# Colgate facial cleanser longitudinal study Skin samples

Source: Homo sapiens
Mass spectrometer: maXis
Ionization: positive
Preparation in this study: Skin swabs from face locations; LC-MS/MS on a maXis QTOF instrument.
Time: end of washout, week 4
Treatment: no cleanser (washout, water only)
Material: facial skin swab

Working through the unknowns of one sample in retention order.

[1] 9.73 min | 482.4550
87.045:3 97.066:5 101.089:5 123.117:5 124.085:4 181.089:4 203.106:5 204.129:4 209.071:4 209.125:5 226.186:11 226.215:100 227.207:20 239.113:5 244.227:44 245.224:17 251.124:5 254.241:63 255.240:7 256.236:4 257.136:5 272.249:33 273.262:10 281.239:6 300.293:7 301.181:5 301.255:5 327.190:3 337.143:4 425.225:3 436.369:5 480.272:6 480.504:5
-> The ion is C30H60NO3+. A better scan would help confirm this.

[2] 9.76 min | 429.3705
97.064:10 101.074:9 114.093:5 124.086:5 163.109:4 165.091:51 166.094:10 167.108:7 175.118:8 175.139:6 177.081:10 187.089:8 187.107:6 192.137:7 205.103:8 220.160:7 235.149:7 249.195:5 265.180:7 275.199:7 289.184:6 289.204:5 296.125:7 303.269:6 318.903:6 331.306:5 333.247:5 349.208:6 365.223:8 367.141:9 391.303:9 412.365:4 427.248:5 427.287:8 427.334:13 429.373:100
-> The ion is C29H49O2+. A better scan would help confirm this.

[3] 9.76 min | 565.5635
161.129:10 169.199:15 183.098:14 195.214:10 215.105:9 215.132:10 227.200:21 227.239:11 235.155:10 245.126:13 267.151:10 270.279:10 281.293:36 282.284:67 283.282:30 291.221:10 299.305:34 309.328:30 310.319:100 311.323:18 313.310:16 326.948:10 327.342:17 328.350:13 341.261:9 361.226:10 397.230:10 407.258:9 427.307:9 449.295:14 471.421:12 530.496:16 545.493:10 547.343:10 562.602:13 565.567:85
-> The ion is C36H73N2O2+. A better scan would help confirm this. Much of the strong signal is not assigned to this ion.

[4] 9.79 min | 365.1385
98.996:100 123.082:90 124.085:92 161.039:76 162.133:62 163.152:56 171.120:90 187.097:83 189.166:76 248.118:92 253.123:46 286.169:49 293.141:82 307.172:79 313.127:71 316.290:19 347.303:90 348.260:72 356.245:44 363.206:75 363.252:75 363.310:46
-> The ion is C20H22NaO5+. Another ion of the same compound would help confirm this.

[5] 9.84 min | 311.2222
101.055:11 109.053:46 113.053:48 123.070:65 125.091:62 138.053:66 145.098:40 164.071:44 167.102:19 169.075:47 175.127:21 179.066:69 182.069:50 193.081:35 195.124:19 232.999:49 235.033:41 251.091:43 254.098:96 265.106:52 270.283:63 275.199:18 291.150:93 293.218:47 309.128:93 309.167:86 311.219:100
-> Best ion formula, uncertain: C18H31O4+. A better scan would help confirm this. Much of the strong signal is not assigned to this ion.

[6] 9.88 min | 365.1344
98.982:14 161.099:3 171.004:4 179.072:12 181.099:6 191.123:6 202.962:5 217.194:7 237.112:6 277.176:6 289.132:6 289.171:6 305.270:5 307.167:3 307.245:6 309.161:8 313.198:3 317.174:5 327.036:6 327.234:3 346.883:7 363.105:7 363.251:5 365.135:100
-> Best ion formula, uncertain: C20H22NaO5+. Another ion of the same compound would help confirm this.

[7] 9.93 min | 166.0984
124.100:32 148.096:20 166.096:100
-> Best ion formula, uncertain: C8H12N3O+. A better scan would help confirm this.

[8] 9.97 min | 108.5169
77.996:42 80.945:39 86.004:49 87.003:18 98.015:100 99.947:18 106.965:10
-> Likely inorganic or metal-containing ion. A better scan would help confirm this.

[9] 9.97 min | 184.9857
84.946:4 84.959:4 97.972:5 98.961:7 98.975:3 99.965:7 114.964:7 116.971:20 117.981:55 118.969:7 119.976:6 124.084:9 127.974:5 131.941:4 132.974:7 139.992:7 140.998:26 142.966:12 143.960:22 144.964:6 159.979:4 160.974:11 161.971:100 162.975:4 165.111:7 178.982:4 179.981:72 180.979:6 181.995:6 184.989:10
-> Likely inorganic or metal-containing ion.

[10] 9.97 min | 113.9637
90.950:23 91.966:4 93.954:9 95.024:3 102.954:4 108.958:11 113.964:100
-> Likely inorganic or metal-containing ion. A better scan would help confirm this.

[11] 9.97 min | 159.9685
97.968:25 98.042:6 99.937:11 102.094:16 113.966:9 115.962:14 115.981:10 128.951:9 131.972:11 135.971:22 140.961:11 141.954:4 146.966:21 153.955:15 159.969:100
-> Best ion formula, uncertain: C4H2NO4S+. A better scan would help confirm this.

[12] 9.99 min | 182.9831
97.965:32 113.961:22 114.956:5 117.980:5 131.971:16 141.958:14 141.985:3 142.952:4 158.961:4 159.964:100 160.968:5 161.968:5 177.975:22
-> Likely inorganic or metal-containing ion.

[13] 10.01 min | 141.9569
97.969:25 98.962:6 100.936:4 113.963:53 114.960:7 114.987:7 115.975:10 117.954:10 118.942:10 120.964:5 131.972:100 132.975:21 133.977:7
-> Likely inorganic or metal-containing ion.
